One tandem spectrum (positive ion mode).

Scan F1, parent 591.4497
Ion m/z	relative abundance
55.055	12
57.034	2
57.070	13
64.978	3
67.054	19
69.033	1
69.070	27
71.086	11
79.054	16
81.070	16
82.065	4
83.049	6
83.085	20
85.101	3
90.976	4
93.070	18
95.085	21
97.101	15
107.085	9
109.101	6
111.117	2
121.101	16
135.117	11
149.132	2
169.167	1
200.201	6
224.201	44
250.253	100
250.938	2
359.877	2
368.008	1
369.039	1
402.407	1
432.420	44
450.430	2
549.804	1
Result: Tentatively the lipid PE-Cer 29:1;O2 (C31H63N2O6P, [M+H]+).
Fragment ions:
432.420: C29H54NO+
250.253: C17H32N+
224.201: C14H26NO+
200.201: C12H26NO+
135.117: C10H15+
121.101: C9H13+
109.101: C8H13+
107.085: C8H11+
97.101: C7H13+
95.085: C7H11+
93.070: C7H9+
83.085: C6H11+
83.049: C5H7O+
82.065: C5H8N+
81.070: C6H9+
79.054: C6H7+
71.086: C5H11+
69.070: C5H9+
67.054: C5H7+
57.070: C4H9+
55.055: C4H7+

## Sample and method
MS platform: Q Exactive
Preparation in this study: Q Exactive LC-MS/MS of sphingolipid standards and a Bacteroides extract at stepped collision energies of 10 to 50.
Run type: standard
Method: MS/MS collision energy 40
Material: C12 sphingosyl phosphoethanolamine d17:1 standard
Project: Analysis of sphingolipids produced by commensal Bacteroides
MassIVE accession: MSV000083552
